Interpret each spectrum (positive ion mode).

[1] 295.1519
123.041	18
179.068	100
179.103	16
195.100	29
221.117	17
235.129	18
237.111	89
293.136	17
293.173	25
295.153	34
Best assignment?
Ion formula probably C14H24NaO5+. Observed at 8.5 min.
Annotated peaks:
- m/z 295.153 precursor
- m/z 235.129 C12H20NaO3+ (C2H4O2 lost)
- m/z 221.117 C13H17O3+ (CH7NaO2 lost)
- m/z 179.103 C9H16NaO2+ (C5H8O3 lost)
Ranked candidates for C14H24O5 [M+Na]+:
- 0.16 1,2-bis[(4S)-2,2-dimethyl-1,3-dioxolan-4-yl]but-3-en-2-ol, C=CC(O)(CC1COC(C)(C)O1)C1COC(C)(C)O1
- 0.84 not listed

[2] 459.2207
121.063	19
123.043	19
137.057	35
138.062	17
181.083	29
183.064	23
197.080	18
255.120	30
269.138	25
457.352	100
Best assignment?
Likely magnesium adduct ion: MgC16H38N3O8Cl+. Observed at 8.6 min.

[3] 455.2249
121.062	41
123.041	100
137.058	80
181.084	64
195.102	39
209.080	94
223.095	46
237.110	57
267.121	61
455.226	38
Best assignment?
C21H36NaO9+; most likely C21H36O9 as [M+Na]+. No structure assigned. A better scan would help confirm this. Observed at 8.6 min.

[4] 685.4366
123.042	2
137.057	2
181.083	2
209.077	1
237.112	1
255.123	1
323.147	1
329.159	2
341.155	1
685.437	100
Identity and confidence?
Ion formula probably C42H63NaO4P+. Another ion of the same compound would help confirm this. Observed at 8.6 min.

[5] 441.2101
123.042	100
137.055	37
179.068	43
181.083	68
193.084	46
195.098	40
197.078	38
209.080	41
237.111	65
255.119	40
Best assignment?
C20H34NaO9+; most likely C20H34O9 as [M+Na]+. No structure assigned. A better scan would help confirm this. Observed at 8.6 min.

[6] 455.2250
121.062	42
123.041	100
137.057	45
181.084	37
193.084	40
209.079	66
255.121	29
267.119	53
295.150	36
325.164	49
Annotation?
C21H36NaO9+; most likely C21H36O9 as [M+Na]+. No structure assigned. A better scan would help confirm this. Observed at 8.6 min.
Annotated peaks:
- m/z 325.164 C17H25O6+ (C4H11NaO3 lost)
- m/z 295.150 C14H24NaO5+ (C7H12O4 lost)

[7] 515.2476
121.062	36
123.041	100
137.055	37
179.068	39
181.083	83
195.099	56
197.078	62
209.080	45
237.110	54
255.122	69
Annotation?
Ion formula probably C23H40NaO11+. A better scan would help confirm this. Observed at 8.4 min.

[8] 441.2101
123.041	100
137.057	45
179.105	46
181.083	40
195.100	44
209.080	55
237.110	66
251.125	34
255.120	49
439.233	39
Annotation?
C20H34NaO9+; most likely C20H34O9 as [M+Na]+. No structure assigned. A better scan would help confirm this. Observed at 8.6 min.
Annotated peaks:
- m/z 251.125 C12H20NaO4+ (C8H14O5 lost)

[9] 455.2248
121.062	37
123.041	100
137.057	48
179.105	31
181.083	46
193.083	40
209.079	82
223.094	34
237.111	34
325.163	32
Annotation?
C21H36NaO9+; most likely C21H36O9 as [M+Na]+. No structure assigned. A better scan would help confirm this. Observed at 8.5 min.

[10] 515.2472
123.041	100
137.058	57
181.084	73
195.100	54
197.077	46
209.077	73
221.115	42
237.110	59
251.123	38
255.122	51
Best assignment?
Ion formula probably C23H40NaO11+. A better scan would help confirm this. Observed at 8.5 min.
Annotated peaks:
- m/z 251.123 C12H20NaO4+
- m/z 221.115 C11H18NaO3+

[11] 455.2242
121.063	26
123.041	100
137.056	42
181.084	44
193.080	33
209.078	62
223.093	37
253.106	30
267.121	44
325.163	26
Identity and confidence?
C21H36NaO9+; most likely C21H36O9 as [M+Na]+. No structure assigned. A better scan would help confirm this. Observed at 8.5 min.

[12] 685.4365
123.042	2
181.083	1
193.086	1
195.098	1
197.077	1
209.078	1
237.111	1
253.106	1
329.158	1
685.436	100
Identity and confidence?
The ion is C42H63NaO4P+. Another ion of the same compound would help confirm this. Observed at 8.6 min.

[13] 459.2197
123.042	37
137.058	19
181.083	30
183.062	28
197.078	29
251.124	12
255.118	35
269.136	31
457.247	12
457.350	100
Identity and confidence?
Likely magnesium adduct ion: MgC16H38N3O8Cl+. Observed at 8.5 min.

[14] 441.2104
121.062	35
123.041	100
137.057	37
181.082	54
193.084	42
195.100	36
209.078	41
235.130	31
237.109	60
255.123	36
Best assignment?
C20H34NaO9+; most likely C20H34O9 as [M+Na]+. No structure assigned. A better scan would help confirm this. Observed at 8.5 min.
Annotated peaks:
- m/z 235.130 C12H20NaO3+

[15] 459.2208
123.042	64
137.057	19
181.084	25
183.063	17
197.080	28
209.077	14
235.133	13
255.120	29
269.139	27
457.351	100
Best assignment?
Likely magnesium adduct ion: MgC16H38N3O8Cl+. Observed at 8.5 min.

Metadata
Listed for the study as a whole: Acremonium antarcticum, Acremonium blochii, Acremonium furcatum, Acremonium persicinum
Acquired on: impact HD
Preparation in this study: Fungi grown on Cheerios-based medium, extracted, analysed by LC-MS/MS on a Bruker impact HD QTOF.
Medium: Cheerios-based medium
Method: LC-MS/MS, Bruker impact HD
Title: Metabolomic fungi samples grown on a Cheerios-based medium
Keywords: Metabolomic, fungi, Microbes, Cheerios
MassIVE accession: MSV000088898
